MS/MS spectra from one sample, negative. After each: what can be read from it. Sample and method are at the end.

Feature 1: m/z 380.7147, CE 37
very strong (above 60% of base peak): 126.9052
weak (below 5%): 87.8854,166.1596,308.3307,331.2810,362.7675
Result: Reads as inorganic or metal-containing ion. tR 2656 s.

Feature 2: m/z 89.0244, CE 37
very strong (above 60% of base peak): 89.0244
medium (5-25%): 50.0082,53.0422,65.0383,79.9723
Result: Best ion formula, uncertain: C3H5O3-. tR 2662 s.

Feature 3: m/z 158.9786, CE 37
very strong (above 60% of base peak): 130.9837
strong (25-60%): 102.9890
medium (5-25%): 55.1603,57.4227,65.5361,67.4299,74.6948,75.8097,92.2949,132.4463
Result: Likely magnesium adduct ion: MgC3H3O6-. tR 2667 s.

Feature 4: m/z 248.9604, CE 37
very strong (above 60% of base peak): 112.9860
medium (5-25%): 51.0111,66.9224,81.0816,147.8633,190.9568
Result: Reads as inorganic or metal-containing ion. tR 2673 s.

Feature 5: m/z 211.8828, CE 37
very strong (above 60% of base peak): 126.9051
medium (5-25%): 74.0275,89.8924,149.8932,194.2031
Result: Reads as inorganic or metal-containing ion. tR 2681 s.

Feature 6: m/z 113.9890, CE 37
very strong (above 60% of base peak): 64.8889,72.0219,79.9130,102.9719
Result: Reads as inorganic or metal-containing ion. tR 2689 s.

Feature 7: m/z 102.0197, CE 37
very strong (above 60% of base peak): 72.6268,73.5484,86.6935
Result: Best ion formula, uncertain: C3H4NO3-. A better scan would help confirm this. Much of the strong signal is not assigned to this ion. The spectrum may be mixed. tR 2699 s.

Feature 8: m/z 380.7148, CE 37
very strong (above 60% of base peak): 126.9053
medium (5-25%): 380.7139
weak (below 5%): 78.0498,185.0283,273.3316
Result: Reads as inorganic or metal-containing ion. tR 2705 s.

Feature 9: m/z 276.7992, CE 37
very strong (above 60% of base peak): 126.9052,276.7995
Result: Reads as inorganic or metal-containing ion. tR 2716 s.

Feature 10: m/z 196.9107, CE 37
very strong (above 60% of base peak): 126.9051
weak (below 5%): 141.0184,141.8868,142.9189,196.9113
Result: Reads as inorganic or metal-containing ion. tR 2720 s.

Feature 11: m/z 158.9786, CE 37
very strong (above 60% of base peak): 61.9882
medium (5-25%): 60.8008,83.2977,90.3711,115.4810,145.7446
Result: Likely magnesium adduct ion: MgC3H3O6-. A better scan would help confirm this. tR 2722 s.

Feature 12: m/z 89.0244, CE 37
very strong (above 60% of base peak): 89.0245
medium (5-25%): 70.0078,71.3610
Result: Composition C3H5O3-; not identified further. A better scan would help confirm this. tR 2736 s.

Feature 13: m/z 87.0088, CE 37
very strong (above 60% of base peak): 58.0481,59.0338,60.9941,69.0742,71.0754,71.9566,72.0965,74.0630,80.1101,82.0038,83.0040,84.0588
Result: Best ion formula, uncertain: C3H3O3-. Much of the strong signal is not assigned to this ion. tR 2744 s.

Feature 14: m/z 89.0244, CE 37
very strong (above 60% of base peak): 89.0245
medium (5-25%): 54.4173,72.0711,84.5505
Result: Composition C3H5O3-; not identified further. A better scan would help confirm this. tR 2786 s.

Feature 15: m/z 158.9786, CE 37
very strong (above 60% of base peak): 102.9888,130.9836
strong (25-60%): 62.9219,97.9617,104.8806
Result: Reads as inorganic or metal-containing ion. tR 2810 s.

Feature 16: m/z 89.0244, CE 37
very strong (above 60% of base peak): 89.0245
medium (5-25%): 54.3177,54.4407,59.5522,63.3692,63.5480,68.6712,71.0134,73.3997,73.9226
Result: Best ion formula, uncertain: C3H5O3-. tR 2860 s.

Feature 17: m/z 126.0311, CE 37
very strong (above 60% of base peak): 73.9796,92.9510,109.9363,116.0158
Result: Best ion formula, uncertain: C4H4N3O2-. Much of the strong signal is not assigned to this ion. tR 2888 s.

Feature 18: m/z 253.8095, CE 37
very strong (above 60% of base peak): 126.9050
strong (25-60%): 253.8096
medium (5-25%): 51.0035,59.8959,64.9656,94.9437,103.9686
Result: Reads as inorganic or metal-containing ion. tR 2892 s.

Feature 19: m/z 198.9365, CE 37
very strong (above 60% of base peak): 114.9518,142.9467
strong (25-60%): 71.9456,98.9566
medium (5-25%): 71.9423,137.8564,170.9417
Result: Reads as inorganic or metal-containing ion. tR 2899 s.

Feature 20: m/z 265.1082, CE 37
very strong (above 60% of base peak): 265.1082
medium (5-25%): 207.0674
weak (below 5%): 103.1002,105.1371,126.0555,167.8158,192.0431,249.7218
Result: Best ion formula, uncertain: C14H17O5-. tR 2908 s.
Fragment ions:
  192.0431 = C10H8O4-•
  207.0674 = C11H11O4- (loss of C3H6O)
  265.1082 = C14H17O5- (precursor)

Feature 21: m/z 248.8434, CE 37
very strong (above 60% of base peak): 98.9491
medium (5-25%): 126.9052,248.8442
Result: Reads as inorganic or metal-containing ion. tR 2915 s.

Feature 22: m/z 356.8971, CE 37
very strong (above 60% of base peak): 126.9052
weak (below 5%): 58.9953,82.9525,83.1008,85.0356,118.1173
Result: Reads as inorganic or metal-containing ion. tR 2919 s.

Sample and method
Source: Mus musculus
MS platform: Thermo Q Exactive Plus Orbitrap
Study design: Primary hepatocytes from GLS2 knockout and wild-type mice were compared after a glutamine-free period and 60 min of glutamine resupply. The aim was to find metabolite features altered by GLS2 loss and to test a retention time prediction model for identifying them.
Genotype: wild type
Time: 60 min after glutamine
Material: primary hepatocytes
Treatment: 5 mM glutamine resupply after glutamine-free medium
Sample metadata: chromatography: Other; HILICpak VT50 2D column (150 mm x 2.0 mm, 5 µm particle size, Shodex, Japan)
Dataset: GLS2KO vs WT mouse hepatocytes
Repository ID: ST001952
